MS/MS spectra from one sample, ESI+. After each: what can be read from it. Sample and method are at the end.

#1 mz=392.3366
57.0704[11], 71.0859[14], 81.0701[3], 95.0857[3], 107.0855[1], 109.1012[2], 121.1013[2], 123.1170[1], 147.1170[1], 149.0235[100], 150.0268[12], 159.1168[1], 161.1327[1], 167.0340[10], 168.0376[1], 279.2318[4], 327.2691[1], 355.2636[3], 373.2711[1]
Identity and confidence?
Low-mass fragments fit 71.0859 C5H11+, 57.0704 C4H9+. No confident formula. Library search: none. RT = 4.4 min

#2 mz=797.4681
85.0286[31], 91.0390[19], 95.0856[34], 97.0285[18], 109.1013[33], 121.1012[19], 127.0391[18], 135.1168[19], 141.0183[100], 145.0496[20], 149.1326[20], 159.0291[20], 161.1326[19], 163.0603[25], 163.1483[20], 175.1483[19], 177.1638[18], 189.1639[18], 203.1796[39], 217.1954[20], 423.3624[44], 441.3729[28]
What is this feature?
[M+H]+ of C42H68O14; a weak lead is Soyasaponin III, CC1(C)CC(O)C2(C)CCC3(C)C(=CCC4C5(C)CCC(OC6OC(C(=O)O)C(O)C(O)C6OC6OC(CO)C(O)C(O)C6O)C(C)(CO)C5CCC43C)C2C1 or something close to it. Estimated probability 0.52. RT = 4.5 min.
Fragment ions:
m/z 85.0286 C4H5O2+
m/z 91.0390 C3H7O3+
m/z 95.0856 C7H11+
m/z 97.0285 C5H5O2+
m/z 109.1013 C8H13+
m/z 121.1012 C9H13+
m/z 127.0391 C6H7O3+
m/z 135.1168 C10H15+
m/z 141.0183 C6H5O4+
m/z 145.0496 C6H9O4+
m/z 149.1326 C11H17+
m/z 159.0291 C6H7O5+
m/z 161.1326 C12H17+
m/z 163.0603 C6H11O5+
m/z 163.1483 C12H19+
m/z 175.1483 C13H19+
m/z 177.1638 C13H21+
m/z 189.1639 C14H21+
m/z 203.1796 C15H23+
m/z 217.1954 C16H25+
m/z 423.3624 C30H47O+
m/z 441.3729 C30H49O2+
Ranked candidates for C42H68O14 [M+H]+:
Soyasaponin III, CC1(C)CC(O)C2(C)CCC3(C)C(=CCC4C5(C)CCC(OC6OC(C(=O)O)C(O)C(O)C6OC6OC(CO)C(O)C(O)C6O)C(C)(CO)C5CCC43C)C2C1: 29%
something else: 71%

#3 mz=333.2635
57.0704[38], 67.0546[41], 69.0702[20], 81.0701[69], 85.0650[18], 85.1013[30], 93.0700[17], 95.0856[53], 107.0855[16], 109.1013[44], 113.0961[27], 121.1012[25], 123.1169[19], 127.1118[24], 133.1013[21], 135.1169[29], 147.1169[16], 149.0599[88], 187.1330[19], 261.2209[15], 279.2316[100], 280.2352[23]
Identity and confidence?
[M+H]+ of C18H36O5; a weak lead is 9,10,11-trihydroxyoctadecanoic acid, CCCCCCCC(O)C(O)C(O)CCCCCCCC(=O)O or something close to it. Likely class: Fatty Acyls. Estimated probability 0.67. RT = 4.5 min.
Fragment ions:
m/z 57.0704 C4H9+
m/z 67.0546 C5H7+
m/z 69.0702 C5H9+
m/z 81.0701 C6H9+
m/z 85.0650 C5H9O+
m/z 85.1013 C6H13+
m/z 93.0700 C7H9+
m/z 95.0856 C7H11+
m/z 107.0855 C8H11+
m/z 109.1013 C8H13+
m/z 113.0961 C7H13O+
m/z 121.1012 C9H13+
m/z 123.1169 C9H15+
m/z 127.1118 C8H15O+
m/z 133.1013 C10H13+
m/z 135.1169 C10H15+
m/z 147.1169 C11H15+
m/z 187.1330 C10H19O3+
m/z 261.2209 C18H29O+
m/z 279.2316 C18H31O2+
Ranked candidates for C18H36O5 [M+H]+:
9,10,11-trihydroxyoctadecanoic acid, CCCCCCCC(O)C(O)C(O)CCCCCCCC(=O)O: 8%
Isophloionolic acid, O=C(O)CCCCCCCC(O)C(O)CCCCCCCCO: 5%
9,10,12-trihydroxyoctadecanoic acid, CCCCCCC(O)CC(O)C(O)CCCCCCCC(=O)O: 3%
something else: 84%

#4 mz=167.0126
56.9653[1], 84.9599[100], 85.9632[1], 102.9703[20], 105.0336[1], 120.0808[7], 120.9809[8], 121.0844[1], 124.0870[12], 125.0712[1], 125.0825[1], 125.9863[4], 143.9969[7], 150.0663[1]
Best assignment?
Reads as calcium adduct ion (CaC5H7N2O2+). Estimated probability 0.86. RT = 4.5 min

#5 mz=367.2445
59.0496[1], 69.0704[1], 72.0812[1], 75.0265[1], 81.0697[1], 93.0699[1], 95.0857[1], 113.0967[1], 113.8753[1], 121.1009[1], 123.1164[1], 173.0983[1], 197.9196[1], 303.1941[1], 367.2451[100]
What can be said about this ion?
Tentative composition C19H36NaO5+. This ion alone may not settle the call. Estimated probability 0.60. RT = 4.5 min.
Fragment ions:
m/z 59.0496 C3H7O+
m/z 69.0704 C5H9+
m/z 81.0697 C6H9+
m/z 93.0699 C7H9+
m/z 95.0857 C7H11+
m/z 113.0967 C7H13O+
m/z 121.1009 C9H13+
m/z 123.1164 C9H15+
m/z 367.2451 precursor

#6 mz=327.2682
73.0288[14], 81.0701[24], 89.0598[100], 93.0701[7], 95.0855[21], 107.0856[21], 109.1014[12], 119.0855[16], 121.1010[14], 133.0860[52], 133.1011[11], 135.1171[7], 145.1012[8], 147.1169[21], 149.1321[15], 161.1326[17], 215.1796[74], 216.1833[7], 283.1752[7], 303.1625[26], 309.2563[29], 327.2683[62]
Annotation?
Tentative composition C23H35O+. Estimated probability 0.78. RT = 4.5 min.
Fragment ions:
m/z 81.0701 C6H9+
m/z 93.0701 C7H9+
m/z 95.0855 C7H11+
m/z 107.0856 C8H11+
m/z 109.1014 C8H13+
m/z 119.0855 C9H11+
m/z 121.1010 C9H13+
m/z 133.1011 C10H13+
m/z 135.1171 C10H15+
m/z 145.1012 C11H13+
m/z 147.1169 C11H15+
m/z 149.1321 C11H17+
m/z 161.1326 C12H17+
m/z 215.1796 C16H23+
m/z 309.2563 C23H33+
m/z 327.2683 precursor
Ranked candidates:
CC(CC=O)C1CCC2C3CCC4CC(O)CCC4(C)C3CC(O)C12C as [M+H-2H2O]+ (in silico): 6%
C=C=CC(O)C1CCC2C3CCC4CC(O)CCC4(C)C3CCC12C as [M+H-H2O]+: 4%
C=C1C=CCC23CCC4C(CCC5CC(O)CCC54C)C2CCC13 as [M+H]+: 4%
something else: 86%

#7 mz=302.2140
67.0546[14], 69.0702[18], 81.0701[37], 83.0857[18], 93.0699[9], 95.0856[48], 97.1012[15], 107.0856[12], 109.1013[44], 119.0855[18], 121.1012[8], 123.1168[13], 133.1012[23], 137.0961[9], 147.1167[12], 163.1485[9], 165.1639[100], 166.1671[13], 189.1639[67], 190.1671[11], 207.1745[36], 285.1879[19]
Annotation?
Tentative composition C16H32NO2S+. Estimated probability 0.81. RT = 4.5 min.
Fragment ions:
m/z 67.0546 C5H7+
m/z 69.0702 C5H9+
m/z 81.0701 C6H9+
m/z 83.0857 C6H11+
m/z 93.0699 C7H9+
m/z 95.0856 C7H11+
m/z 97.1012 C7H13+
m/z 107.0856 C8H11+
m/z 109.1013 C8H13+
m/z 119.0855 C9H11+
m/z 121.1012 C9H13+
m/z 123.1168 C9H15+
m/z 133.1012 C10H13+
m/z 137.0961 C9H13O+
m/z 147.1167 C11H15+
m/z 163.1485 C12H19+
m/z 165.1639 C12H21+
m/z 189.1639 C14H21+
m/z 207.1745 C14H23O+
m/z 285.1879 C16H29O2S+

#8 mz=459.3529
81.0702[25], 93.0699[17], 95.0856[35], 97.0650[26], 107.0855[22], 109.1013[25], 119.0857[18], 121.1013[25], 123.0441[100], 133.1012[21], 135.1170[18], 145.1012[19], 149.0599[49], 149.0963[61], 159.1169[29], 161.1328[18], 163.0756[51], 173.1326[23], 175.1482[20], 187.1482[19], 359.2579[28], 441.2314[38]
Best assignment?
Low-mass fragments fit 173.1326 C13H17+, 161.1328 C12H17+, 159.1169 C12H15+, 149.0963 C10H13O+, 145.1012 C11H13+, 135.1170 C10H15+, 133.1012 C10H13+, 121.1013 C9H13+, 119.0857 C9H11+, 109.1013 C8H13+, 107.0855 C8H11+, 97.0650 C6H9O+, 95.0856 C7H11+, 93.0699 C7H9+, 81.0702 C6H9+. No confident formula. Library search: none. RT = 4.5 min

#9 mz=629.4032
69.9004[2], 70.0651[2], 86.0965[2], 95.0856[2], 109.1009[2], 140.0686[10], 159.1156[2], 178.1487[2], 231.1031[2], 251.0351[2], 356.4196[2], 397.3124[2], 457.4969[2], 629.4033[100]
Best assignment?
Low-mass fragments fit 109.1009 C8H13+, 95.0856 C7H11+, 86.0965 C5H12N+, 70.0651 C4H8N+. Often a marker: 86.0965 (leucine or isoleucine immonium), 70.0651 (proline immonium); isomers are possible. No confident formula. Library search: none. RT = 4.5 min

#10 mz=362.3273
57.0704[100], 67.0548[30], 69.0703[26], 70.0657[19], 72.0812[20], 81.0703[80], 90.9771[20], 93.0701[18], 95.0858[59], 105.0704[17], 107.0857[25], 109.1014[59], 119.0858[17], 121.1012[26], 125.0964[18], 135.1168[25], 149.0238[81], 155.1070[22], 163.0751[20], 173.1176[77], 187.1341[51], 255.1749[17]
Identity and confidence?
C20H44NO4+; most likely C20H40O4 as [M+NH4]+. No structure assigned. This scan alone may not settle the call. Estimated probability 0.82. RT = 4.5 min.
Fragment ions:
m/z 57.0704 C4H9+
m/z 67.0548 C5H7+
m/z 69.0703 C5H9+
m/z 81.0703 C6H9+
m/z 93.0701 C7H9+
m/z 95.0858 C7H11+
m/z 105.0704 C8H9+
m/z 107.0857 C8H11+
m/z 109.1014 C8H13+
m/z 119.0858 C9H11+
m/z 121.1012 C9H13+
m/z 125.0964 C8H13O+
m/z 135.1168 C10H15+
m/z 155.1070 C9H15O2+
m/z 173.1176 C9H17O3+
m/z 187.1341 C10H19O3+

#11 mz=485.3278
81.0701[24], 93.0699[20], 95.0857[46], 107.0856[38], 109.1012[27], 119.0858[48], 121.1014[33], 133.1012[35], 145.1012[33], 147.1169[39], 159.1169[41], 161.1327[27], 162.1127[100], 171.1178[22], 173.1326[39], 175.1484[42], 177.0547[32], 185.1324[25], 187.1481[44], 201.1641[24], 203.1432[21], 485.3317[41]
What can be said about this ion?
The ion is C30H45O5+. Estimated probability 1.00. RT = 4.6 min.
Fragment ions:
m/z 81.0701 C6H9+
m/z 93.0699 C7H9+
m/z 95.0857 C7H11+
m/z 107.0856 C8H11+
m/z 109.1012 C8H13+
m/z 119.0858 C9H11+
m/z 121.1014 C9H13+
m/z 133.1012 C10H13+
m/z 145.1012 C11H13+
m/z 147.1169 C11H15+
m/z 159.1169 C12H15+
m/z 161.1327 C12H17+
m/z 171.1178 C13H15+
m/z 173.1326 C13H17+
m/z 175.1484 C13H19+
m/z 177.0547 C10H9O3+
m/z 185.1324 C14H17+
m/z 187.1481 C14H19+
m/z 201.1641 C15H21+
m/z 203.1432 C14H19O+
m/z 485.3317 precursor

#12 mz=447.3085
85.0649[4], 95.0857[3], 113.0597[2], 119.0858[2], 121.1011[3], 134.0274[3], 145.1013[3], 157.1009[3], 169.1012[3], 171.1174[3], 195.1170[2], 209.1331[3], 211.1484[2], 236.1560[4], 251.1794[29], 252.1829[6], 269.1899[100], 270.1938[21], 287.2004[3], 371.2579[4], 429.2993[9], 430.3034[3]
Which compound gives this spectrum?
The ion is C25H44NaO5+. This ion alone may not settle the call. RT = 4.6 min

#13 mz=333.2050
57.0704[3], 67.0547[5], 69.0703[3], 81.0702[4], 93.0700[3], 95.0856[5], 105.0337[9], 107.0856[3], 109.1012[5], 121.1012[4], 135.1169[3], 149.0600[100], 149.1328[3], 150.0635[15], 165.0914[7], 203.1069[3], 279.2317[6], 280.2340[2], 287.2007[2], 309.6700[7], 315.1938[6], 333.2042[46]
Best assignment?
Tentative composition C18H30NaO4+. This ion alone may not settle the call. Estimated probability 0.60. RT = 4.6 min.
Fragment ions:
m/z 67.0547 C5H7+
m/z 81.0702 C6H9+
m/z 95.0856 C7H11+
m/z 105.0337 C7H5O+
m/z 109.1012 C8H13+
m/z 121.1012 C9H13+
m/z 149.0600 C9H9O2+
m/z 165.0914 C10H13O2+
m/z 315.1938 C18H28NaO3+
m/z 333.2042 precursor

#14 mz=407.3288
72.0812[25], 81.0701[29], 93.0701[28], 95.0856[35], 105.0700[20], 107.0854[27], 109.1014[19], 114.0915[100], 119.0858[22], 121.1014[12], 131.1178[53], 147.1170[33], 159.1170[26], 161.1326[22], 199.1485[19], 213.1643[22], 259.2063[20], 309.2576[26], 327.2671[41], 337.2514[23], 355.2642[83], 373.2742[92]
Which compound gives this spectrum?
Formula candidates: C24H43N2O3+ 0.64. Top candidate: [M+H]+ of C24H42N2O3. Assuming C24H43N2O3+: peaks explained: 327.2671 C23H35O+, 309.2576 C23H33+, 259.2063 C18H27O+, 213.1643 C16H21+, 199.1485 C15H19+, 161.1326 C12H17+, 159.1170 C12H15+, 147.1170 C11H15+, 131.1178 C6H15N2O+, 121.1014 C9H13+, 119.0858 C9H11+, 114.0915 C6H12NO+, 109.1014 C8H13+, 107.0854 C8H11+, 105.0700 C8H9+, 95.0856 C7H11+, 93.0701 C7H9+, 81.0701 C6H9+, 72.0812 C4H10N+. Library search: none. RT = 4.6 min

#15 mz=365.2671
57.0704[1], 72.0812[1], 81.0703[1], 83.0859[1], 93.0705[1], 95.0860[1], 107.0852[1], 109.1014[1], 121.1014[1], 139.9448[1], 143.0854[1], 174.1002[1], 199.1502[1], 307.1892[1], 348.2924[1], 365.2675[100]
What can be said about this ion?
C20H38NaO4+; most likely C20H38O4 as [M+Na]+. No structure assigned. This ion alone may not settle the call. Estimated probability 0.80. RT = 4.6 min.
Fragment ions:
m/z 57.0704 C4H9+
m/z 81.0703 C6H9+
m/z 83.0859 C6H11+
m/z 93.0705 C7H9+
m/z 95.0860 C7H11+
m/z 107.0852 C8H11+
m/z 109.1014 C8H13+
m/z 121.1014 C9H13+
m/z 143.0854 C11H11+
m/z 307.1892 C16H28NaO4+
m/z 365.2675 precursor

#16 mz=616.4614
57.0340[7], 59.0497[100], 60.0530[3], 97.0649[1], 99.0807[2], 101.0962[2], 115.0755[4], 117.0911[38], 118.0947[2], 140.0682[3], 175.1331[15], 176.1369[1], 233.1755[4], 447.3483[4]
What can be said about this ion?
Likely PPG (10), CC(O)COC(C)COC(C)COC(C)COC(C)COC(C)COC(C)COC(C)COC(C)COC(C)CO (C30H62O11, [M+NH4]+). Likely class: Organooxygen compounds. Estimated probability 0.81. RT = 4.6 min.
Fragment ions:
m/z 57.0340 C3H5O+
m/z 59.0497 C3H7O+
m/z 117.0911 C6H13O2+
m/z 175.1331 C9H19O3+
m/z 233.1755 C12H25O4+
Ranked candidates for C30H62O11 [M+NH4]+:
PPG (10), CC(O)COC(C)COC(C)COC(C)COC(C)COC(C)COC(C)COC(C)COC(C)COC(C)CO: 81%
CC(O)COC(C)COC(C)COC(C)COC(C)COCC(C)OCC(C)OCC(C)OCC(C)OCC(C)O: 6%
something else: 13%

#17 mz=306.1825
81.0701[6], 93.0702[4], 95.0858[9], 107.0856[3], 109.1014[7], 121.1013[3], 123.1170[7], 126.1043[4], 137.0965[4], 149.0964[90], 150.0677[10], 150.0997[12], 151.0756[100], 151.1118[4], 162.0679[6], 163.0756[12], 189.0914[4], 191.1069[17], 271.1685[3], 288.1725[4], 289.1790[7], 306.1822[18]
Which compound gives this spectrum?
Formula candidates: C16H24N3O3+ 0.56. Top candidate: [M+H]+ of C16H23N3O3. Assuming C16H24N3O3+: assigned ions: 191.1069 C12H15O2+, 189.0914 C12H13O2+, 163.0756 C10H11O2+, 151.0756 C9H11O2+, 149.0964 C10H13O+, 123.1170 C9H15+, 109.1014 C8H13+, 95.0858 C7H11+, 81.0701 C6H9+. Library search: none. RT = 4.6 min

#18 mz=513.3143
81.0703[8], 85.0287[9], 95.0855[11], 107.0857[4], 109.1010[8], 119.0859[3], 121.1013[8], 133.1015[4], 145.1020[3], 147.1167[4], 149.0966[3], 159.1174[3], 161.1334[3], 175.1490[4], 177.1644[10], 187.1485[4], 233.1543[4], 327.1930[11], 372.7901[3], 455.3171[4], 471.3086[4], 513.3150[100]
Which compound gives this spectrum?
Low-mass fragments fit 161.1334 C12H17+, 159.1174 C12H15+, 149.0966 C10H13O+, 147.1167 C11H15+, 145.1020 C11H13+, 133.1015 C10H13+, 121.1013 C9H13+, 119.0859 C9H11+, 109.1010 C8H13+, 107.0857 C8H11+, 95.0855 C7H11+, 85.0287 C4H5O2+, 81.0703 C6H9+. No confident formula. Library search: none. RT = 4.6 min

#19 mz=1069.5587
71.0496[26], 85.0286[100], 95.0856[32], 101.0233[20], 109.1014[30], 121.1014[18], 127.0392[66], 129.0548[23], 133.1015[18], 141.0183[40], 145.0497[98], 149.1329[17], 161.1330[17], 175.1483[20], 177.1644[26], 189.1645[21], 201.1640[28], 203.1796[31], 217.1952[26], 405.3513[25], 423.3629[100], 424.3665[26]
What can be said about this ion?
[M+H]+ of C54H84O21; probably Soyasaponin bg, CC1=C(O)C(=O)CC(OC2CC(C)(C)CC3C4=CCC5C6(C)CCC(OC7OC(C(=O)O)C(O)C(O)C7OC7OC(CO)C(O)C(O)C7OC7OC(C)C(O)C(O)C7O)C(C)(CO)C6CCC5(C)C4(C)CCC23C)O1 or a near isomer. Estimated probability 0.89. RT = 4.6 min.
Fragment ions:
m/z 71.0496 C4H7O+
m/z 85.0286 C4H5O2+
m/z 95.0856 C7H11+
m/z 101.0233 C4H5O3+
m/z 109.1014 C8H13+
m/z 121.1014 C9H13+
m/z 127.0392 C6H7O3+
m/z 129.0548 C6H9O3+
m/z 133.1015 C10H13+
m/z 141.0183 C6H5O4+
m/z 145.0497 C6H9O4+
m/z 149.1329 C11H17+
m/z 161.1330 C12H17+
m/z 175.1483 C13H19+
m/z 177.1644 C13H21+
m/z 189.1645 C14H21+
m/z 201.1640 C15H21+
m/z 203.1796 C15H23+
m/z 217.1952 C16H25+
m/z 405.3513 C30H45+
m/z 423.3629 C30H47O+
Ranked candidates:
Soyasaponin bg, CC1=C(O)C(=O)CC(OC2CC(C)(C)CC3C4=CCC5C6(C)CCC(OC7OC(C(=O)O)C(O)C(O)C7OC7OC(CO)C(O)C(O)C7OC7OC(C)C(O)C(O)C7O)C(C)(CO)C6CCC5(C)C4(C)CCC23C)O1 as [M+H]+: 21%
Primulic acid, CC1OC(OC2C(OC3CCC4(C)C(CCC5(C)C4CC=C4C6CC(C)(C)CCC6(CO)C(O)CC45C)C3(C)C)OC(C(=O)O)C(OC3OC(COC4OC(CO)C(O)C(O)C4O)C(O)C(O)C3O)C2O)C(O)C(O)C1O as [M+H-2H2O]+: 3%
something else: 76%

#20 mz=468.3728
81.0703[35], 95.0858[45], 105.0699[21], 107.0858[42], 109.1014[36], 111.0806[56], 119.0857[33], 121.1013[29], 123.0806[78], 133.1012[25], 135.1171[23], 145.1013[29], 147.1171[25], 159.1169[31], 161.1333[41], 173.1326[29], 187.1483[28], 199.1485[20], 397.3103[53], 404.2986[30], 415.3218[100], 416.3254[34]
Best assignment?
Low-mass fragments fit 173.1326 C13H17+, 161.1333 C12H17+, 159.1169 C12H15+, 147.1171 C11H15+, 145.1013 C11H13+, 135.1171 C10H15+, 133.1012 C10H13+, 123.0806 C8H11O+, 121.1013 C9H13+, 119.0857 C9H11+, 111.0806 C7H11O+, 109.1014 C8H13+, 107.0858 C8H11+, 105.0699 C8H9+, 95.0858 C7H11+, 81.0703 C6H9+. No confident formula. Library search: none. RT = 4.6 min

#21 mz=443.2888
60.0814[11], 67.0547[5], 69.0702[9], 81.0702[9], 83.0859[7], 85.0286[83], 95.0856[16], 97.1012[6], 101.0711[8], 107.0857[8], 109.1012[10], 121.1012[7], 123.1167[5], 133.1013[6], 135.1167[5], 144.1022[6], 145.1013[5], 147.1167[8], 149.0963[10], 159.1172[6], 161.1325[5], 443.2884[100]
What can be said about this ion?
C24H40N2NaO4+; most likely C24H40N2O4 as [M+Na]+. No structure assigned. This ion alone may not settle the call. Estimated probability 0.75. RT = 4.6 min.
Fragment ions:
m/z 60.0814 C3H10N+
m/z 67.0547 C5H7+
m/z 69.0702 C5H9+
m/z 81.0702 C6H9+
m/z 83.0859 C6H11+
m/z 85.0286 C4H5O2+
m/z 95.0856 C7H11+
m/z 97.1012 C7H13+
m/z 101.0711 C4H9N2O+
m/z 107.0857 C8H11+
m/z 109.1012 C8H13+
m/z 121.1012 C9H13+
m/z 123.1167 C9H15+
m/z 133.1013 C10H13+
m/z 135.1167 C10H15+
m/z 144.1022 C7H14NO2+
m/z 145.1013 C11H13+
m/z 147.1167 C11H15+
m/z 149.0963 C10H13O+
m/z 159.1172 C12H15+
m/z 161.1325 C12H17+
m/z 443.2884 precursor

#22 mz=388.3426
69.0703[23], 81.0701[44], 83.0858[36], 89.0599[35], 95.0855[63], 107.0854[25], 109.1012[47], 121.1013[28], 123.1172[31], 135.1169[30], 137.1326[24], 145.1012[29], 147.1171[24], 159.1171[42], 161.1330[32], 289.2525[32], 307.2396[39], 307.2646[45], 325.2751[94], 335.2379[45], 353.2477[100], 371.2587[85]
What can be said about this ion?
The ion is C22H46NO4+. Estimated probability 0.91. RT = 4.7 min.
Fragment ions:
m/z 69.0703 C5H9+
m/z 81.0701 C6H9+
m/z 83.0858 C6H11+
m/z 95.0855 C7H11+
m/z 107.0854 C8H11+
m/z 109.1012 C8H13+
m/z 121.1013 C9H13+
m/z 123.1172 C9H15+
m/z 135.1169 C10H15+
m/z 137.1326 C10H17+
m/z 145.1012 C11H13+
m/z 147.1171 C11H15+
m/z 159.1171 C12H15+
m/z 161.1330 C12H17+
m/z 289.2525 C20H33O+
m/z 307.2646 C20H35O2+
m/z 325.2751 C20H37O3+

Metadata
Organism or sample type: Mus musculus
MS platform: QExactive
Strain: DBA/2J
Material: feces
Time: 1 week
Study: Mouse Paroxetine administration
Tags: fecal metabolome, paroxetine, mouse
